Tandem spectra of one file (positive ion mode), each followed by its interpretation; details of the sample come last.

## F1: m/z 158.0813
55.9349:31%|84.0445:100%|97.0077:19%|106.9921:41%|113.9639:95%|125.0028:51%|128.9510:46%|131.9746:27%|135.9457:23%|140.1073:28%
C7H12NO3+; most likely C7H11NO3 as [M+H]+. No structure assigned. Some main peaks are unassigned, so the spectrum may be mixed. RT = 1.1 min

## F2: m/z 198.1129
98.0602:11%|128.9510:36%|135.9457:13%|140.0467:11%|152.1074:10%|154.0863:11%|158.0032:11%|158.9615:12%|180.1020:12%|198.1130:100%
Ion formula probably C10H16NO3+. The call may need more than this one scan. RT = 1.1 min.
Peak formulas, by exact mass: 198.1130: C10H16NO3+ (precursor); 180.1020: C10H14NO2+; 154.0863: C8H12NO2+; 152.1074: C9H14NO+; 140.0467: C7H8O3+•; 98.0602: C5H8NO+

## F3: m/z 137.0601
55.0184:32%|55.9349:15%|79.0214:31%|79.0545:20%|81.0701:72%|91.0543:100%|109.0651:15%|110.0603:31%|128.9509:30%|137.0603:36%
Ion formula probably C8H9O2+. RT = 1.1 min.
Peak formulas, by exact mass: 137.0603: C8H9O2+ (precursor); 109.0651: C7H9O+; 91.0543: C7H7+; 81.0701: C6H9+; 79.0545: C6H7+; 55.0184: C3H3O+
Chance of each structure for C8H8O2 [M+H]+: alpha-Methyl-2-furanacrolein, CC(C=O)=Cc1ccco1 (7%); 5,6-dihydro-4H-1-benzofuran-2-one, O=C1C=C2CCCC=C2O1 (3%); something else (90%)

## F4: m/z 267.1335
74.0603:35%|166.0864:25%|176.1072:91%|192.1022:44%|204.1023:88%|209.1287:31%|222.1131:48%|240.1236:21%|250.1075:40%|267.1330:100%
[M+H]+ of C13H18N2O4; a weak lead is H-Thr-Phe-OH, CC(O)C(N)C(=O)NC(Cc1ccccc1)C(=O)O or something close to it. This scan alone may not settle the call. RT = 1.1 min.
Peak formulas, by exact mass: 267.1330: C13H19N2O4+ (precursor); 250.1075: C13H16NO4+; 240.1236: C12H18NO4+; 222.1131: C12H16NO3+; 209.1287: C11H17N2O2+; 204.1023: C12H14NO2+; 192.1022: C11H14NO2+; 176.1072: C11H14NO+; 166.0864: C9H12NO2+; 74.0603: C3H8NO+
Chance of each structure for C13H18N2O4 [M+H]+: H-Thr-Phe-OH, CC(O)C(N)C(=O)NC(Cc1ccccc1)C(=O)O (63%); something else (37%)

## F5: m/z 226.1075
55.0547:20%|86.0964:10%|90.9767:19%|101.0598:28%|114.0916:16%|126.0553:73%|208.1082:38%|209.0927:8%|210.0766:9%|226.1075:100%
Ion formula probably C11H16NO4+. RT = 1.2 min.
Peak formulas, by exact mass: 226.1075: C11H16NO4+ (precursor); 210.0766: C10H12NO4+; 126.0553: C6H8NO2+; 114.0916: C6H12NO+; 101.0598: C5H9O2+; 86.0964: C5H12N+; 55.0547: C4H7+
Chance of each structure for C11H15NO4 [M+H]+: 5-(3-hydroxy-2-methyl-4-oxo-1-pyridinyl)pentanoic acid, Cc1c(O)c(=O)ccn1CCCCC(=O)O (10%); something else (90%)

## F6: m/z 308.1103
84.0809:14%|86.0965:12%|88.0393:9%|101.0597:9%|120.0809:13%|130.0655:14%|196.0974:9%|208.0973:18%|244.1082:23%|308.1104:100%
Ion formula probably C13H19NNaO6+. This scan alone may not settle the call. RT = 1.2 min.
Peak formulas, by exact mass: 308.1104: C13H19NNaO6+ (precursor); 208.0973: C11H14NO3+; 196.0974: C10H14NO3+; 130.0655: C9H8N+; 120.0809: C8H10N+; 101.0597: C5H9O2+; 88.0393: C3H6NO2+; 86.0965: C5H12N+; 84.0809: C5H10N+

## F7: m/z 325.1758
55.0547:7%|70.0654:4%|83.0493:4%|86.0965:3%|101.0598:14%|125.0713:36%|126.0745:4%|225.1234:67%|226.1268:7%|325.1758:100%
Ion formula probably C16H25N2O5+. Another ion of the same compound would help confirm this. RT = 1.2 min.
Peak formulas, by exact mass: 325.1758: C16H25N2O5+ (precursor); 225.1234: C11H17N2O3+; 125.0713: C6H9N2O+; 101.0598: C5H9O2+; 86.0965: C5H12N+; 83.0493: C5H7O+; 70.0654: C4H8N+; 55.0547: C4H7+

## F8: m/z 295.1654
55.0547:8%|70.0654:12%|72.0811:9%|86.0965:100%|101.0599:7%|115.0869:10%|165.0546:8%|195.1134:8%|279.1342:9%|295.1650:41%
[M+H]+ of C15H22N2O4; a weak lead is H-Leu-Tyr-OH, CC(C)CC(N)C(=O)NC(Cc1ccc(O)cc1)C(=O)O or something close to it. Likely class: Carboxylic acids and derivatives. RT = 1.2 min.
Peak formulas, by exact mass: 295.1650: C15H23N2O4+ (precursor); 279.1342: C14H19N2O4+; 195.1134: C10H15N2O2+; 165.0546: C9H9O3+; 115.0869: C5H11N2O+; 101.0599: C5H9O2+; 86.0965: C5H12N+; 72.0811: C4H10N+; 70.0654: C4H8N+; 55.0547: C4H7+
Chance of each structure for C15H22N2O4 [M+H]+: H-Leu-Tyr-OH, CC(C)CC(N)C(=O)NC(Cc1ccc(O)cc1)C(=O)O (26%); Ile-Tyr, CCC(C)C(N)C(=O)NC(Cc1ccc(O)cc1)C(=O)O (15%); 2-(6-aminohexanoylamino)-3-(4-hydroxyphenyl)propanoic acid, NCCCCCC(=O)NC(Cc1ccc(O)cc1)C(=O)O (5%); something else (54%)

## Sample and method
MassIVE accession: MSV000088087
